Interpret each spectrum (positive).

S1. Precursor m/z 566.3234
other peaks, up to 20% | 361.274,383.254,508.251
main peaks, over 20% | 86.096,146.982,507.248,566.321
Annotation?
Likely the lipid LPC 20:4 (C28H50NO7P, [M+Na]+).
Peak formulas, by exact mass: 86.096: C5H12N+ | 146.982: C2H5NaO4P+ | 361.274: C23H37O3+ | 507.248: C25H41NaO7P+ (C3H9N lost) | 566.321: C28H50NNaO7P+ precursor

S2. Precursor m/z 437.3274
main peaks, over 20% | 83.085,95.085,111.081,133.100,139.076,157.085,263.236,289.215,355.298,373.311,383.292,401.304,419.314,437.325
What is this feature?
Tentative composition C26H45O5+.
Peak formulas, by exact mass: 83.085: C6H11+ | 95.085: C7H11+ | 111.081: C7H11O+ | 133.100: C10H13+ | 139.076: C8H11O2+ | 157.085: C8H13O3+ | 263.236: C18H31O+ (C8H14O4 lost) | 289.215: C19H29O2+ (C7H16O3 lost) | 401.304: C26H41O3+ (2 H2O lost) | 437.325: C26H45O5+ precursor
Ranked candidates for C26H44O5 [M+H]+: Strasseriolide B, CC1=CC(C)CCC(O)C(C)=CC(C)CC(C)CCC(C(C)C(=O)O)OC(=O)C(C)C1 14% | none of these 86%

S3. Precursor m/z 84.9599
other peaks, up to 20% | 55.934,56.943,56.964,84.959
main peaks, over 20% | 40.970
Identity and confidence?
Likely inorganic or metal-containing ion.

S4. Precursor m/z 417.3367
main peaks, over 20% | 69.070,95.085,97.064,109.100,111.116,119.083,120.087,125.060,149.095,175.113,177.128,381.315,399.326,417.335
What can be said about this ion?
Ion C27H45O3+, likely [M+H]+ of C27H44O3; structure open. Class: Steroids and steroid derivatives.
Peak formulas, by exact mass: 69.070: C5H9+ | 95.085: C7H11+ | 97.064: C6H9O+ | 111.116: C8H15+ | 125.060: C7H9O2+ | 149.095: C10H13O+ | 381.315: C27H41O+ (2 H2O lost) | 399.326: C27H43O2+ (H2O lost) | 417.335: C27H45O3+ precursor
Ranked candidates for C27H44O3 [M+H]+: 7alpha,26-dihydroxycholest-4-en-3-one, CC(CO)CCCC(C)C1CCC2C3C(O)CC4=CC(=O)CCC4(C)C3CCC12C 25% | 7alpha,25-dihydroxy-4-cholesten-3-one, CC(CCCC(C)(C)O)C1CCC2C3C(O)CC4=CC(=O)CCC4(C)C3CCC12C 5% | CC12CCC(=O)C=C1CC(CCCCCCCO)C1C2CCC2(C)C1CCC2(C)O 4% | 7alpha,24-dihydroxycholest-4-en-3-one, CC(C)C(O)CCC(C)C1CCC2C3C(O)CC4=CC(=O)CCC4(C)C3CCC12C 3% | none of these 63%

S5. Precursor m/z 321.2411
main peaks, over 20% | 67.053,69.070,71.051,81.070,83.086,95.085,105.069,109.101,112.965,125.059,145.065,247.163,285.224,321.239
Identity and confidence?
Tentative composition C18H34NaO3+. The call may need more than this one scan.

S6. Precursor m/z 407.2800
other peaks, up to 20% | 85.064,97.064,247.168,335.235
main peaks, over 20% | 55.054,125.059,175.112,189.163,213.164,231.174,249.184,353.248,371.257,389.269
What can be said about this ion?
Ion C24H39O5+, likely [M+H]+ of C24H38O5; structure open.
Peak formulas, by exact mass: 55.054: C4H7+ | 85.064: C5H9O+ | 97.064: C6H9O+ | 125.059: C7H9O2+ | 175.112: C12H15O+ | 189.163: C14H21+ | 213.164: C16H21+ (C8H18O5 lost) | 231.174: C16H23O+ (C8H16O4 lost) | 249.184: C16H25O2+ (C8H14O3 lost) | 371.257: C24H35O3+ (2 H2O lost) | 389.269: C24H37O4+ (H2O lost)

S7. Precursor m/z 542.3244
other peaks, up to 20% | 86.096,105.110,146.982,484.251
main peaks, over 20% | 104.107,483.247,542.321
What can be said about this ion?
Ion C26H50NNaO7P+, likely [M+Na]+ of C26H50NO7P; structure open.
Peak formulas, by exact mass: 86.096: C5H12N+ | 104.107: C5H14NO+ | 146.982: C2H5NaO4P+ | 483.247: C23H41NaO7P+ (C3H9N lost) | 542.321: C26H50NNaO7P+ precursor

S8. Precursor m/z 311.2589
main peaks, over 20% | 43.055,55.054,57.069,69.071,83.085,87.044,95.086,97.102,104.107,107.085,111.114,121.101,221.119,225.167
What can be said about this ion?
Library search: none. No formula scored well. Low-mass fragments fit 121.101 C9H13+, 107.085 C8H11+, 104.107 C5H14NO+, 95.086 C7H11+, 87.044 C4H7O2+, 55.054 C4H7+, 43.055 C3H7+.

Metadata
Organism: Homo sapiens
Mass spectrometer: 6545 Q-TOF LC/MS
Dose: 15 uL injection
Dataset: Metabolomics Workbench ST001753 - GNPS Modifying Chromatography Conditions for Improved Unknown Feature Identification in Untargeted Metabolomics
Keywords: GNPS
MassIVE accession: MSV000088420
